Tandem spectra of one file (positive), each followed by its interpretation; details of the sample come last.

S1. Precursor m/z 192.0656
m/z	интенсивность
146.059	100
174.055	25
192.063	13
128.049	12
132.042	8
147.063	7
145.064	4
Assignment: Likely (2-oxo-2,3-dihydro-1H-indol-3-yl)acetic acid, O=C(O)CC1C(O)=Nc2ccccc21 (C10H9NO3, [M+H]+). Likely class: Indoles and derivatives. This scan alone may not settle the call. Confidence 0.73. Observed at 41 s.
Annotated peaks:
- 128.049: C9H6N+
- 146.059: C9H8NO+
- 174.055: C10H8NO2+
- 192.063: C10H10NO3+ precursor
Ranked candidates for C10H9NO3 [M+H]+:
- (2-oxo-2,3-dihydro-1H-indol-3-yl)acetic acid, O=C(O)CC1C(O)=Nc2ccccc21: 73%
- 4-hydroxy-1,2-dihydroquinoline-2-carboxylic acid, O=C(O)C1C=C(O)c2ccccc2N1: 3%
- other: 24%

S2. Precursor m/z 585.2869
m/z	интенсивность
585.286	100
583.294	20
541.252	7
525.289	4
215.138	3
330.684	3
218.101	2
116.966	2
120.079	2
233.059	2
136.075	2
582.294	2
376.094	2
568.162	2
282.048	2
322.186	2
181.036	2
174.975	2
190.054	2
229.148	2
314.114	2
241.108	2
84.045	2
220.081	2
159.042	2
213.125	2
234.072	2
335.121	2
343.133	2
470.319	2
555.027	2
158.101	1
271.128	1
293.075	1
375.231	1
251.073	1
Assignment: Best ion formula, uncertain: C24H50KO13+. Another ion of the same compound would help confirm this. Observed at 44 s.

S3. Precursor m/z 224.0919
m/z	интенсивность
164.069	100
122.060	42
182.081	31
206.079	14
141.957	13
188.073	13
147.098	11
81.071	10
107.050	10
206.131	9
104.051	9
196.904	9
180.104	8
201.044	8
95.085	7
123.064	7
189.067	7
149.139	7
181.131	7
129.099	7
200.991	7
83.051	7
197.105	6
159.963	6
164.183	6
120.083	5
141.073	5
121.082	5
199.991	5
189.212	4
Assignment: C11H14NO4+; most likely C11H13NO4 as [M+H]+. No structure assigned. Confidence 0.88. Observed at 50 s.
Annotated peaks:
- 95.085: C7H11+
- 122.060: C7H8NO+
- 164.069: C9H10NO2+
- 182.081: C9H12NO3+

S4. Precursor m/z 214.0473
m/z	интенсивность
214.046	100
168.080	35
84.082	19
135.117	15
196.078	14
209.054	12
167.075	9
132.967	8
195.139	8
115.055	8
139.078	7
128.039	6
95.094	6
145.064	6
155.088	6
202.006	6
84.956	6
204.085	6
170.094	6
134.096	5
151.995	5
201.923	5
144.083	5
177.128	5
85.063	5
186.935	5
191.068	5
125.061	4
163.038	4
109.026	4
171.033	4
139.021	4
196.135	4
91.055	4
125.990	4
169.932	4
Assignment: Ion formula C10H9NNaO3+; adduct and structure open. Another ion of the same compound would help confirm this. Observed at 52 s.

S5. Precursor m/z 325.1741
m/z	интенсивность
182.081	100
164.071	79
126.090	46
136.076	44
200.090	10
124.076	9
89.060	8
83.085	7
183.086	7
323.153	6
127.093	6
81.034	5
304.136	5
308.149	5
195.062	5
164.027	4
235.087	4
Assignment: Best ion formula, uncertain: C16H25N2O5+. The call may need more than this one scan. Confidence 0.58. Observed at 60 s.
Annotated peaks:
- 83.085: C6H11+
- 89.060: C4H9O2+
- 124.076: C7H10NO+
- 126.090: C7H12NO+
- 136.076: C8H10NO+
- 164.071: C9H10NO2+
- 182.081: C9H12NO3+
- 308.149: C16H22NO5+

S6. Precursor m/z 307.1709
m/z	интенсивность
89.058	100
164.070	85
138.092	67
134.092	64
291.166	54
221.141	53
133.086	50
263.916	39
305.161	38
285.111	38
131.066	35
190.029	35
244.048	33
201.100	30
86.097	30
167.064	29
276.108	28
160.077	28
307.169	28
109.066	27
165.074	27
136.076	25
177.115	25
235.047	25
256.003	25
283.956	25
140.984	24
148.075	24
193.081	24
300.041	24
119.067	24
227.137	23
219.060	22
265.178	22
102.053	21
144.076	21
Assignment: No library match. No confident formula. Observed at 79 s.

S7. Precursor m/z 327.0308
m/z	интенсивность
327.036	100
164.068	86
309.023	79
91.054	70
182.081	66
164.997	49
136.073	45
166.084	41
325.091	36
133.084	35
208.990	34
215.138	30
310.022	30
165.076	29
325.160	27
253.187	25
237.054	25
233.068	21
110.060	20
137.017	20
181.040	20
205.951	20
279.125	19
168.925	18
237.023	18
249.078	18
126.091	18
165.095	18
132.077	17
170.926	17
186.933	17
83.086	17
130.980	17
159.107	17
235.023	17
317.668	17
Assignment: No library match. No confident formula. Small ions: 126.091 C7H12NO+, 110.060 C6H8NO+, 91.054 C7H7+, 83.086 C6H11+. Possible markers: 91.054 (benzyl or tropylium). Observed at 91 s.

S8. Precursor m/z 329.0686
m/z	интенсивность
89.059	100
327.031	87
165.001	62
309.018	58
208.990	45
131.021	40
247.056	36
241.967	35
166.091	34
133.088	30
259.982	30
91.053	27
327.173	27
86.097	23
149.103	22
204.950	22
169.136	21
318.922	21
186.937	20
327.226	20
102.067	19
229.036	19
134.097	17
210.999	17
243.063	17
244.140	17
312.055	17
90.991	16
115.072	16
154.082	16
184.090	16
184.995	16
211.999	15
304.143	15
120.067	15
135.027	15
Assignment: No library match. No confident formula. Small ions: 91.053 C7H7+, 89.059 C4H9O2+. Possible markers: 91.053 (benzyl or tropylium), 89.059 (polyethylene glycol unit). Observed at 93 s.

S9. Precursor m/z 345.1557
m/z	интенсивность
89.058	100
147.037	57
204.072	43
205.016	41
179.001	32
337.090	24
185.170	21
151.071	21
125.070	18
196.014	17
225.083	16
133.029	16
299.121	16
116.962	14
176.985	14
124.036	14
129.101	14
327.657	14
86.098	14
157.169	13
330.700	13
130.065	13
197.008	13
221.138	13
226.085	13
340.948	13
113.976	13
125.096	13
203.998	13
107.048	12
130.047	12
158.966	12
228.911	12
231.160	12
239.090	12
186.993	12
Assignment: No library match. No confident formula. Small ions: 157.169 C9H21N2+, 130.065 C9H8N+, 125.096 C8H13O+, 125.070 C6H9N2O+. Observed at 112 s.

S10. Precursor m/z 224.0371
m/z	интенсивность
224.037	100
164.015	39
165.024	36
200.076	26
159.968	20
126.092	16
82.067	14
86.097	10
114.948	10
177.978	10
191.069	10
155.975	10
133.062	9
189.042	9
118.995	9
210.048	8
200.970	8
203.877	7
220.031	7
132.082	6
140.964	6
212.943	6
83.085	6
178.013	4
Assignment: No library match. No confident formula. Losses from the precursor: C2H4O2 to 164.015, C5H8 to 155.975. Observed at 113 s.

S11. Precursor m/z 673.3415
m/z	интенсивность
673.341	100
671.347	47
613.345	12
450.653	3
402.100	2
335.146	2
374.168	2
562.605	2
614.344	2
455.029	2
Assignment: Best ion formula, uncertain: C28H58KO15+. Another ion of the same compound would help confirm this. Observed at 116 s.

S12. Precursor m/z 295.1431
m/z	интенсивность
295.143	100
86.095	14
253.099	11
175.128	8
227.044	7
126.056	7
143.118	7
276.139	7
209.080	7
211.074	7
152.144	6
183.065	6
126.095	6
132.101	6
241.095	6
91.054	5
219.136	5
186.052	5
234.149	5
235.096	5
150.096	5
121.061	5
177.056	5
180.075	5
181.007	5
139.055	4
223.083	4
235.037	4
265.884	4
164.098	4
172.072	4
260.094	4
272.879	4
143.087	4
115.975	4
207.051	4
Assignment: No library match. No confident formula. Small ions: 132.101 C6H14NO2+, 91.054 C7H7+. Possible markers: 91.054 (benzyl or tropylium). Observed at 121 s.

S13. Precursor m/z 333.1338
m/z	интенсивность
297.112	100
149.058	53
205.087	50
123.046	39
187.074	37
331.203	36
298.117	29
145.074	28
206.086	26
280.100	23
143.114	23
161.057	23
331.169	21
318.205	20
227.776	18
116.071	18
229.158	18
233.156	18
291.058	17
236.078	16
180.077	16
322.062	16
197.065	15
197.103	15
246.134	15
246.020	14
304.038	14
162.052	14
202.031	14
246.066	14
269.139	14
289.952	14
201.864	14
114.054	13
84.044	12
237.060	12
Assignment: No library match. No confident formula. Losses from the precursor: 2 H2O to 297.112. Small ions: 116.071 C5H10NO2+, 114.054 C5H8NO2+, 84.044 C4H6NO+. Observed at 121 s.

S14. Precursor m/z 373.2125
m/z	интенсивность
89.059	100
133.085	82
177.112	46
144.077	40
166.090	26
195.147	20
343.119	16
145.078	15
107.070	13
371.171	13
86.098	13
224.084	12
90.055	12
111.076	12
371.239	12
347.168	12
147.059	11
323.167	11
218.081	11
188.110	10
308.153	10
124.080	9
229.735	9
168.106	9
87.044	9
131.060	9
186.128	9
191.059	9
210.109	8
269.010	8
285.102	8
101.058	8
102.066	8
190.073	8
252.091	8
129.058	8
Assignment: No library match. No confident formula. Small ions: 131.060 C8H7N2+, 107.070 C4H11O3+, 102.066 C3H8N3O+, 90.055 C3H8NO2+, 89.059 C4H9O2+, 87.044 C4H7O2+. Possible markers: 89.059 (polyethylene glycol unit). Observed at 134 s.

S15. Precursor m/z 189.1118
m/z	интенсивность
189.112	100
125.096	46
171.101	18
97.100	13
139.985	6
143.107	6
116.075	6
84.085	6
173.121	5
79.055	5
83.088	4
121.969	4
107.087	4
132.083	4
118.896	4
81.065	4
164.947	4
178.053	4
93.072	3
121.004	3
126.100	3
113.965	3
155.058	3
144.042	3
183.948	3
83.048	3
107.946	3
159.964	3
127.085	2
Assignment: C9H17O4+; most likely C9H16O4 as [M+H]+. No structure assigned. This scan alone may not settle the call. Confidence 0.76. Observed at 135 s.
Annotated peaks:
- 79.055: C6H7+
- 125.096: C8H13O+
- 171.101: C9H15O3+
- 189.112: C9H17O4+ precursor

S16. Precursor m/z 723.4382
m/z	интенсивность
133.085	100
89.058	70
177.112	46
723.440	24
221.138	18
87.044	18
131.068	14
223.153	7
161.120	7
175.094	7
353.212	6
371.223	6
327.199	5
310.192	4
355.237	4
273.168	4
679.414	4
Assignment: Tentatively HO-PEG16-OH, OCCOCCOCCOCCOCCOCCOCCOCCOCCOCCOCCOCCOCCOCCOCCOCCO (C32H66O17, [M+H]+). Likely class: Organooxygen compounds. Confidence 0.67. Observed at 138 s.
Annotated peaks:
- 87.044: C4H7O2+
- 89.058: C4H9O2+
- 133.085: C6H13O3+
- 177.112: C8H17O4+
- 221.138: C10H21O5+
- 223.153: C10H23O5+
- 273.168: C14H25O5+
- 723.440: C32H67O17+ precursor
Ranked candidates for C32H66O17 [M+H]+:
- HO-PEG16-OH, OCCOCCOCCOCCOCCOCCOCCOCCOCCOCCOCCOCCOCCOCCOCCOCCO: 67%
- other: 33%

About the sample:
Organism: Homo sapiens
Instrument: maXis
Study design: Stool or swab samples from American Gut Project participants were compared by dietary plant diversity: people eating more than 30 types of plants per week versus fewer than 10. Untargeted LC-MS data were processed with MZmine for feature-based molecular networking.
Run details: treatment: diet with more than 30 types of plants; method: maXis QTOF LC-MS
Dataset: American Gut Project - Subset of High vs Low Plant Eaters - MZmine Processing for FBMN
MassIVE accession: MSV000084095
